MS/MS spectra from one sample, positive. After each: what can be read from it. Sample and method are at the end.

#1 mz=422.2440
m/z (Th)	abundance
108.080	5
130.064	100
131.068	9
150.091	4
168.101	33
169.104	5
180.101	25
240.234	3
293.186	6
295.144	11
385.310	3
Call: Likely formula C25H31N3O3 ([M+H]+, ion C25H32N3O3+). Retention 4.4 min.
Peak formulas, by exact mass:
180.101 = C10H14NO2+
168.101 = C9H14NO2+
150.091 = C9H12NO+
130.064 = C9H8N+
108.080 = C7H10N+

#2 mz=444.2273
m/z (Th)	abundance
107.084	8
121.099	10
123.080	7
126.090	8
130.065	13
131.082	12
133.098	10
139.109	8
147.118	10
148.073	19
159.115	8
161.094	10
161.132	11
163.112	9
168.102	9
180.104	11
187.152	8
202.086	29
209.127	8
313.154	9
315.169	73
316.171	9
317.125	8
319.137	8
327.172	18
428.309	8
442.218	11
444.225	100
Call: Likely formula C25H31N3O3 ([M+Na]+, ion C25H31N3NaO3+). Another ion of the same compound would help confirm this. Retention 4.4 min.
Peak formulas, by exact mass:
444.225 = C25H31N3NaO3+ precursor
327.172 = C24H23O+
317.125 = C20H17N2O2+
313.154 = C21H22NaO+
202.086 = C12H12NO2+
161.132 = C12H17+
161.094 = C9H11N3+•
148.073 = C7H11NNaO+
130.065 = C9H8N+
126.090 = C7H12NO+
123.080 = C8H11O+

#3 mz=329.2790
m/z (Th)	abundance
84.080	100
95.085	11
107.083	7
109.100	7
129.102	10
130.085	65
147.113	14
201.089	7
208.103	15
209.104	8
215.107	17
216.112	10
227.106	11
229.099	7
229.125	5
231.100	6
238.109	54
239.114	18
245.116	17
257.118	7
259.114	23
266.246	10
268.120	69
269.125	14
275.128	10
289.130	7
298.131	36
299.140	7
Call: [M+H]+ of C18H36N2O3; probably Lys-C12:0, CCCCCCCCCCCC(=O)NC(CCCCN)C(=O)O or a near isomer. Much of the strong signal is not assigned to this ion. Retention 4.4 min.

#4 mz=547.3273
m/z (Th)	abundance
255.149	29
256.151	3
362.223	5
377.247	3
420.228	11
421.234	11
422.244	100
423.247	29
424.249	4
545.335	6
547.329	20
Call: Likely formula C32H42N4O4 ([M+H]+, ion C32H43N4O4+). Class: Tetrapyrroles and derivatives. Retention 4.4 min.
Peak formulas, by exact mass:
547.329 = C32H43N4O4+ precursor
422.244 = C30H32NO+
421.234 = C27H33O4+
420.228 = C30H30NO+

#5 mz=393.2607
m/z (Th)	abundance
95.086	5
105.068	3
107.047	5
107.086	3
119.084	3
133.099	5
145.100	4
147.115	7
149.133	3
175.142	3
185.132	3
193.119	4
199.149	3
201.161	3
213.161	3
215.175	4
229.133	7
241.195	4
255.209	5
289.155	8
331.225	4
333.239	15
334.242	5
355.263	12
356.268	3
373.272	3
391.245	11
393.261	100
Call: Best ion formula, uncertain: C23H37O5+. This scan alone may not settle the call. Retention 4.5 min.

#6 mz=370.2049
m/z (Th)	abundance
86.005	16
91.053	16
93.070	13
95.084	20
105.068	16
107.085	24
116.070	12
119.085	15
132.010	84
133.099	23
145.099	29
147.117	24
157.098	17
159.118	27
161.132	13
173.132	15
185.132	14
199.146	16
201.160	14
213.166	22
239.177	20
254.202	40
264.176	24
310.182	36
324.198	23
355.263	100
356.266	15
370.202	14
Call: Best ion formula, uncertain: C19H32NO4S+. Retention 4.5 min.
Peak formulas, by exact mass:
370.202 = C19H32NO4S+ precursor
324.198 = C18H30NO2S+ (CH2O2 lost)
310.182 = C17H28NO2S+ (C2H4O2 lost)
264.176 = C16H26NS+
239.177 = C18H23+
213.166 = C13H25S+
199.146 = C15H19+
173.132 = C13H17+
147.117 = C11H15+
145.099 = C11H13+
133.099 = C10H13+
132.010 = C4H6NO2S+
119.085 = C9H11+
116.070 = C5H10NO2+
107.085 = C8H11+
105.068 = C8H9+
95.084 = C7H11+
93.070 = C7H9+
91.053 = C7H7+
86.005 = C3H4NS+

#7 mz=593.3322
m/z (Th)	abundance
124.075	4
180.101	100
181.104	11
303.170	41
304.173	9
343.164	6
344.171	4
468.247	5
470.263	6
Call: [M+H]+ of C33H44N4O6; best candidate, uncertain: Urobilinogen, CCC1=C(C)C(Cc2[nH]c(Cc3[nH]c(CC4NC(=O)C(C)=C4CC)c(C)c3CCC(=O)O)c(CCC(=O)O)c2C)NC1=O. Retention 4.6 min.
Structure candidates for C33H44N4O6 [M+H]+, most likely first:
Urobilinogen, CCC1=C(C)C(Cc2[nH]c(Cc3[nH]c(CC4NC(=O)C(C)=C4CC)c(C)c3CCC(=O)O)c(CCC(=O)O)c2C)NC1=O (65%)
CCC1=C(C)C(Cc2[nH]c(Cc3[nH]c(CC4NC(=O)C(CC)=C4C)c(C)c3CCC(=O)O)c(CCC(=O)O)c2C)NC1=O (6%)
none of these (29%)
Peak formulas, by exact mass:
343.164 = C19H23N2O4+
303.170 = C20H21N3+•
180.101 = C10H14NO2+
124.075 = C7H10NO+

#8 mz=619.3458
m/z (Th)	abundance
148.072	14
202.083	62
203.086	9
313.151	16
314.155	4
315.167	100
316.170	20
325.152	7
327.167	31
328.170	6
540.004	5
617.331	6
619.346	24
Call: Likely Stercobilinogen, CCC1C(=O)NC(Cc2[nH]c(Cc3[nH]c(CC4NC(=O)C(C)C4CC)c(C)c3CCC(=O)O)c(CCC(=O)O)c2C)C1C (C33H48N4O6, [M+Na]+). Retention 4.6 min.
Structure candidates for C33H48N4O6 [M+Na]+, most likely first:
Stercobilinogen, CCC1C(=O)NC(Cc2[nH]c(Cc3[nH]c(CC4NC(=O)C(C)C4CC)c(C)c3CCC(=O)O)c(CCC(=O)O)c2C)C1C (71%)
none of these (29%)
Peak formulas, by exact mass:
619.346 = C33H48N4NaO6+ precursor
327.167 = C19H23N2O3+
325.152 = C19H21N2O3+
315.167 = C18H23N2O3+
202.083 = C10H13NNaO2+
148.072 = C7H11NNaO+

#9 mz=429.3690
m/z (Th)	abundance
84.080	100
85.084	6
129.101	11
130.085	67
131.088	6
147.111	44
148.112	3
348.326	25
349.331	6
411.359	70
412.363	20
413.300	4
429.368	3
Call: Tentatively 6-amino-2-(12-hydroxyoctadecanoylamino)hexanoic acid, CCCCCCC(O)CCCCCCCCCCC(=O)NC(CCCCN)C(=O)O or a related isomer (C24H48N2O4, [M+H]+). Class: Carboxylic acids and derivatives. Retention 4.8 min.
Structure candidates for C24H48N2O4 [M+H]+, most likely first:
6-amino-2-(12-hydroxyoctadecanoylamino)hexanoic acid, CCCCCCC(O)CCCCCCCCCCC(=O)NC(CCCCN)C(=O)O (26%)
CCCCCCC(O)CCCCCCCCCCC(=O)NCCCCC(N)C(=O)O (in silico) (3%)
none of these (71%)
Peak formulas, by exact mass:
429.368 = C24H49N2O4+ precursor
147.111 = C6H15N2O2+
130.085 = C6H12NO2+
129.101 = C6H13N2O+
84.080 = C5H10N+

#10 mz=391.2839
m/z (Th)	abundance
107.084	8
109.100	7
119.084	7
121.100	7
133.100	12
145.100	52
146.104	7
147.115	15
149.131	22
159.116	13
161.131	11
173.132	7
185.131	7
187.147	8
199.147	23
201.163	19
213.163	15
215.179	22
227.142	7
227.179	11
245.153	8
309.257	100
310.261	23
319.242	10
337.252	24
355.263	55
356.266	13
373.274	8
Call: Ion formula C24H39O4+; adduct and structure open. Retention 4.8 min.

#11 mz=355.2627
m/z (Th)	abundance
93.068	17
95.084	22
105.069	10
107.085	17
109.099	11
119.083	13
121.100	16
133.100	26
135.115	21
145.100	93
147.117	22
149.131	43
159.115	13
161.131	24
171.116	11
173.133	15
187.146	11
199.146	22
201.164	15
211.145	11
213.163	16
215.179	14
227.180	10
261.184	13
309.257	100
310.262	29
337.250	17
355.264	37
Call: Ion formula C24H35O2+; adduct and structure open. Class: Steroids and steroid derivatives. May be an in-source fragment. Retention 4.9 min.
Peak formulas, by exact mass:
355.264 = C24H35O2+ precursor
337.250 = C24H33O+ (H2O lost)
261.184 = C17H25O2+ (C7H10 lost)
213.163 = C16H21+
199.146 = C15H19+
187.146 = C14H19+
161.131 = C12H17+
159.115 = C12H15+
149.131 = C11H17+
145.100 = C11H13+
135.115 = C10H15+
133.100 = C10H13+
121.100 = C9H13+
107.085 = C8H11+
105.069 = C8H9+
95.084 = C7H11+

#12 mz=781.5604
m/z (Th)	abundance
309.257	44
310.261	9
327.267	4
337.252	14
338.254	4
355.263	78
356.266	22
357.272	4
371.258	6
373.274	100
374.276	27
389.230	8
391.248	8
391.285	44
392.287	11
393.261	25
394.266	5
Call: Best ion formula, uncertain: C48H77O8+. Another ion of the same compound would help confirm this. Retention 4.9 min.

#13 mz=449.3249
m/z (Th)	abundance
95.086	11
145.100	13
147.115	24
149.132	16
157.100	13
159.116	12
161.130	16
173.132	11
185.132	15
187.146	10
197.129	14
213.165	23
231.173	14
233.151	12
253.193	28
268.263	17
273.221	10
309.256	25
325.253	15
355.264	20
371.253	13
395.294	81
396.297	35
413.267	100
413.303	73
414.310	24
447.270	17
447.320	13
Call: Best ion formula, uncertain: C27H45O5+. Another ion of the same compound would help confirm this. Retention 4.9 min.

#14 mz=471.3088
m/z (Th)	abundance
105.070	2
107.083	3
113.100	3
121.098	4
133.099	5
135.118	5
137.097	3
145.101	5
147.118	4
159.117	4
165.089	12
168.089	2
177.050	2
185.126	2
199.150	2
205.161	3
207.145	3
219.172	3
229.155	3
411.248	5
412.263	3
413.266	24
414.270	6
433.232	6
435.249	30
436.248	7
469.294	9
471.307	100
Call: Best ion formula, uncertain: C27H44NaO5+. Another ion of the same compound would help confirm this. Retention 4.9 min.

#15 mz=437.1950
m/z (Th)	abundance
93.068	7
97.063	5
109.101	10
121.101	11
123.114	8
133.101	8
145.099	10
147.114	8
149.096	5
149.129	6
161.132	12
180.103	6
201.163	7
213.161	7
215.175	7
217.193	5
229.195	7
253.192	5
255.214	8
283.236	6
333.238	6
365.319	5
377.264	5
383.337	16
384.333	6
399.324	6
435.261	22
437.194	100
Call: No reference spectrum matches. No confident formula. Low-mass fragments fit 149.096 C10H13O+, 121.101 C9H13+, 109.101 C8H13+, 93.068 C7H9+. Retention 5.0 min.

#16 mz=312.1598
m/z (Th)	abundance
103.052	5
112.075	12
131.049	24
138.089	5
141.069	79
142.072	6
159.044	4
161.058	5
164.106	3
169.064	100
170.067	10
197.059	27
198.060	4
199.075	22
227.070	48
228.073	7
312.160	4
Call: Likely Piperettine, O=C(C=CC=CC=Cc1ccc2c(c1)OCO2)N1CCCCC1 (C19H21NO3, [M+H]+). Class: Benzodioxoles. Retention 5.1 min.
Structure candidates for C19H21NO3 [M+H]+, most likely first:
Piperettine, O=C(C=CC=CC=Cc1ccc2c(c1)OCO2)N1CCCCC1 (71%)
none of these (29%)
Peak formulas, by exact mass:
312.160 = C19H22NO3+ precursor
197.059 = C13H9O2+
169.064 = C12H9O+
161.058 = C10H9O2+
141.069 = C11H9+
138.089 = C8H12NO+ from *C=CC(=O)N1CCCCC1
131.049 = C9H7O+
112.075 = C6H10NO+ from *C(=O)N1CCCCC1
103.052 = C8H7+

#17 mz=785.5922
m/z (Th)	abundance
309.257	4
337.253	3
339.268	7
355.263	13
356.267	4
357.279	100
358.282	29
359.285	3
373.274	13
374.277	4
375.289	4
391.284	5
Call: Ion formula C48H81O8+; adduct and structure open. Another ion of the same compound would help confirm this. Retention 5.1 min.

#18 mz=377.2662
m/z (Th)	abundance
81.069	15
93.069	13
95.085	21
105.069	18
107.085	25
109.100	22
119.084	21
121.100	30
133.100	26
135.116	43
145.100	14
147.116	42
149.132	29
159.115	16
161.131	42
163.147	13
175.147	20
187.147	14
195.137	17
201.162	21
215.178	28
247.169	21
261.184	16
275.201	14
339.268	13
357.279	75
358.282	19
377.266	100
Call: Best ion formula, uncertain: C23H37O4+. Retention 5.1 min.
Peak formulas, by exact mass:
377.266 = C23H37O4+ precursor
215.178 = C16H23+
201.162 = C15H21+
195.137 = C12H19O2+
187.147 = C14H19+
175.147 = C13H19+
163.147 = C12H19+
161.131 = C12H17+
159.115 = C12H15+
149.132 = C11H17+
147.116 = C11H15+
145.100 = C11H13+
135.116 = C10H15+
133.100 = C10H13+
121.100 = C9H13+
119.084 = C9H11+
109.100 = C8H13+
107.085 = C8H11+
105.069 = C8H9+
95.085 = C7H11+
93.069 = C7H9+
81.069 = C6H9+

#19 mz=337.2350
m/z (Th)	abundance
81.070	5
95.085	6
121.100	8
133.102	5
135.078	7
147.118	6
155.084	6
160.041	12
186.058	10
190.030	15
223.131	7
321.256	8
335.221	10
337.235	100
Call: Best ion formula, uncertain: C20H33O4+. Retention 5.2 min.

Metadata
Sample origin: Homo sapiens
Mass spectrometer: maXis
Preparation in this study: Fecal reference materials analysed by LC-QTOF (maXis) in positive polarity; blanks and pooled QC mix injected between sample batches.
Run details: material: homogenized human fecal material; method: positive polarity, maXis Q-TOF
Data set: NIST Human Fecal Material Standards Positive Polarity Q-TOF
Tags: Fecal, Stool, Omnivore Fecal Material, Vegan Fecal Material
